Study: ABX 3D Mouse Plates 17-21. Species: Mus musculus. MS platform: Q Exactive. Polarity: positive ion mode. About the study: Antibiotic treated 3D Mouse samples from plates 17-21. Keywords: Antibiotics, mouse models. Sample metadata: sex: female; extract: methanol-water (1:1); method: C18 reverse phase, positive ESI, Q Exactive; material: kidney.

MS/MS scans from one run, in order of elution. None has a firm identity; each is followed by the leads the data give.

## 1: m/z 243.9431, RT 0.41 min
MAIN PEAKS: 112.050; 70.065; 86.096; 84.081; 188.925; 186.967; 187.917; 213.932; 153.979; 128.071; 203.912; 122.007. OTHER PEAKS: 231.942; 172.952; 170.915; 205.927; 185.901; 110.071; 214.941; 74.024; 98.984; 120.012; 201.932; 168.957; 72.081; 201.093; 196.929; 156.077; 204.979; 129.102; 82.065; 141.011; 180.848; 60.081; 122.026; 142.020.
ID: Precursor loses CH2O to 213.932.

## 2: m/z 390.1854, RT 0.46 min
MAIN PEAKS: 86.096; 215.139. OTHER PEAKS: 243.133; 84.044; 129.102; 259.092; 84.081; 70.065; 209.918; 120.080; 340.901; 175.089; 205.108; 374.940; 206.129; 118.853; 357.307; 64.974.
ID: Tentatively Leu-Glu-Glu, CC(C)CC(N)C(=O)NC(CCC(=O)O)C(=O)NC(CCC(=O)O)C(=O)O or a related isomer (C16H27N3O8, [M+H]+). Likely class: Polypeptides.
Candidates for C16H27N3O8 [M+H]+, with the chance of each: Leu-Glu-Glu, CC(C)CC(N)C(=O)NC(CCC(=O)O)C(=O)NC(CCC(=O)O)C(=O)O, p=0.40; Ile-Glu-Glu, CCC(C)C(N)C(=O)NC(CCC(=O)O)C(=O)NC(CCC(=O)O)C(=O)O, p=0.06; not listed, p=0.54
Fragment ions: 70.065 C4H8N+; 84.044 C4H6NO+; 84.081 C5H10N+; 86.096 C5H12N+; 120.080 C8H10N+; 129.102 C6H13N2O+; 215.139 C10H19N2O3+; 243.133 C11H19N2O4+; 259.092 C10H15N2O6+

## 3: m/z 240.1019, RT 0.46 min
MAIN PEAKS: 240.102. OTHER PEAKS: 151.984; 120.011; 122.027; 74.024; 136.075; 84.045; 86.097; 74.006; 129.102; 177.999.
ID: Small ions: 129.102 C6H13N2O+, 86.097 C5H12N+, 74.024 C2H4NO2+.

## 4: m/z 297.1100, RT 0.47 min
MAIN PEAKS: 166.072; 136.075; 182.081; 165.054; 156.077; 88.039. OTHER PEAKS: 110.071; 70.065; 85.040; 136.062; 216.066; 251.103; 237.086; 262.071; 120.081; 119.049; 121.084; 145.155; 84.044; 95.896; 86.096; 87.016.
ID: Small ions: 156.077 C6H10N3O2+, 136.075 C8H10NO+, 136.062 C5H6N5+, 120.081 C8H10N+, 110.071 C5H8N3+, 88.039 C3H6NO2+, 85.040 C3H5N2O+, 84.044 C4H6NO+, 70.065 C4H8N+. Possible markers: 136.075 (tyrosine immonium), 136.062 (protonated adenine), 110.071 (histidine immonium).

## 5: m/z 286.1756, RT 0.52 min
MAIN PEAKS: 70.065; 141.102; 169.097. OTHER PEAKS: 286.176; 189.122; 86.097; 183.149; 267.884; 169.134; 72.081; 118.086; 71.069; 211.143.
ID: Tentatively Ala-Pro-Val, CC(N)C(=O)N1CCCC1C(=O)NC(C(=O)O)C(C)C or a related isomer (C13H23N3O4, [M+H]+).
Candidates for C13H23N3O4 [M+H]+, with the chance of each: Ala-Pro-Val, CC(N)C(=O)N1CCCC1C(=O)NC(C(=O)O)C(C)C, p=0.63; not listed, p=0.37
Fragment ions: 70.065 C4H8N+; 86.097 C5H12N+; 141.102 C7H13N2O+; 169.097 C8H13N2O2+; 183.149 C10H19N2O+; 189.122 C8H17N2O3+ (loss of C5H7NO); 286.176 C13H24N3O4+ (precursor)

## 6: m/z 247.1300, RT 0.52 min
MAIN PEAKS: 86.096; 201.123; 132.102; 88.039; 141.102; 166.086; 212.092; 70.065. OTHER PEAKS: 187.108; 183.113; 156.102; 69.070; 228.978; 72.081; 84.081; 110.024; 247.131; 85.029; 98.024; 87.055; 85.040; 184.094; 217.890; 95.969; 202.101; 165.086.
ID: Precursor loses H2O + NH3 to 212.092, C2H4O2 to 187.108. Small ions: 156.102 C8H14NO2+, 141.102 C7H13N2O+, 132.102 C6H14NO2+, 88.039 C3H6NO2+, 86.096 C5H12N+, 85.029 C4H5O2+, 84.081 C5H10N+, 72.081 C4H10N+, 70.065 C4H8N+, 69.070 C5H9+. Possible markers: 86.096 (leucine or isoleucine immonium), 70.065 (proline immonium).

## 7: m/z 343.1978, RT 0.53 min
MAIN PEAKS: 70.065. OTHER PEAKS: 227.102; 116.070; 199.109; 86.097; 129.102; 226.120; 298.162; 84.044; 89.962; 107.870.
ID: Small ions: 129.102 C6H13N2O+, 116.070 C5H10NO2+, 86.097 C5H12N+, 84.044 C4H6NO+, 70.065 C4H8N+. Possible markers: 70.065 (proline immonium).

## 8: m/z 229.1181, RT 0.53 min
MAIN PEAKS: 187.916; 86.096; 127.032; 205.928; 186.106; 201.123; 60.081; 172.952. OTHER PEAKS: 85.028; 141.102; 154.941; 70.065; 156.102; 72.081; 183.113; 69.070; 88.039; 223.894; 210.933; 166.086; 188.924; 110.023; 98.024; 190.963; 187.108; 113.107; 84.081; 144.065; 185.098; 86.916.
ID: Best ion formula, uncertain: C10H17N2O4+. Much of the strong signal is not assigned to this ion.

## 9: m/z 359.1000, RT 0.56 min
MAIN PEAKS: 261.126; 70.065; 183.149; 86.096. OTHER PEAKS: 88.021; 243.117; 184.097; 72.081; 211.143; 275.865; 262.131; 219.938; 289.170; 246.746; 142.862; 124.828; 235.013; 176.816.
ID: Small ions: 86.096 C5H12N+, 72.081 C4H10N+, 70.065 C4H8N+. Possible markers: 86.096 (leucine or isoleucine immonium), 70.065 (proline immonium).

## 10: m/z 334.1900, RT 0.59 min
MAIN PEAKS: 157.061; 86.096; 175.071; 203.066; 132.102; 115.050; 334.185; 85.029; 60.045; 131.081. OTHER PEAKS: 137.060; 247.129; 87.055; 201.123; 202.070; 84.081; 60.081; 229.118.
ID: Small ions: 157.061 C6H9N2O3+, 132.102 C6H14NO2+, 131.081 C5H11N2O2+, 115.050 C4H7N2O2+, 87.055 C3H7N2O+, 86.096 C5H12N+, 85.029 C4H5O2+, 84.081 C5H10N+, 60.081 C3H10N+, 60.045 C2H6NO+. Possible markers: 86.096 (leucine or isoleucine immonium), 85.029 (the acylcarnitine marker).

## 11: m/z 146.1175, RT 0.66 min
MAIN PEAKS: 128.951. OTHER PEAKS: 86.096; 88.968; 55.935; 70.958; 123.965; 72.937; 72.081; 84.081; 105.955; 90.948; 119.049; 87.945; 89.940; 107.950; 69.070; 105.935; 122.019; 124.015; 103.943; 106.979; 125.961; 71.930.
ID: The ion is C7H16NO2+. Much of the strong signal is not assigned to this ion.

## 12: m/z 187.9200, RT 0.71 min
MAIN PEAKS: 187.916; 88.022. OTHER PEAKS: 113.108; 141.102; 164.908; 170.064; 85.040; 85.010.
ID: No confident match or formula.

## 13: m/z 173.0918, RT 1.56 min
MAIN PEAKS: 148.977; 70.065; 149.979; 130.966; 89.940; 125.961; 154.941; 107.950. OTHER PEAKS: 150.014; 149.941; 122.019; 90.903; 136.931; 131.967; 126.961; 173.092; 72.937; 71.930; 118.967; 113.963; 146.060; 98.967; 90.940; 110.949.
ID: Ion C7H13N2O3+, likely [M+H]+ of C7H12N2O3; structure open. Much of the strong signal is not assigned to this ion.

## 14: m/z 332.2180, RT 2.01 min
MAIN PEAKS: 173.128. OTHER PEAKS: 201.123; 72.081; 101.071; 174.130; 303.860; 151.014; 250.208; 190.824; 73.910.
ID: Ion C15H30N3O5+, likely [M+H]+ of C15H29N3O5; structure open.
Candidates for C15H29N3O5 [M+H]+, with the chance of each: Thr-Val-Leu, CC(C)CC(NC(=O)C(NC(=O)C(N)C(C)O)C(C)C)C(=O)O, p=0.21; Thr-Val-Ile, CCC(C)C(NC(=O)C(NC(=O)C(N)C(C)O)C(C)C)C(=O)O, p=0.09; not listed, p=0.70
Fragment ions: 72.081 C4H10N+; 101.071 C4H9N2O+; 173.128 C8H17N2O2+; 201.123 C9H17N2O3+

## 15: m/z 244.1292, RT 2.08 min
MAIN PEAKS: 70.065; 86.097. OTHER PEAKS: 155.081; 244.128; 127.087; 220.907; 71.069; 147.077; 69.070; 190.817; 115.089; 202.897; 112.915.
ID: Tentatively Pro-Gly-Ala, CC(NC(=O)CNC(=O)C1CCCN1)C(=O)O or a related isomer (C10H17N3O4, [M+H]+). Likely class: Carboxylic acids and derivatives.
Candidates for C10H17N3O4 [M+H]+, with the chance of each: Pro-Gly-Ala, CC(NC(=O)CNC(=O)C1CCCN1)C(=O)O, p=0.43; not listed, p=0.57
Fragment ions: 70.065 C4H8N+; 86.097 C5H12N+; 127.087 C6H11N2O+; 155.081 C7H11N2O2+ (loss of C3H7NO2); 244.128 C10H18N3O4+ (precursor)
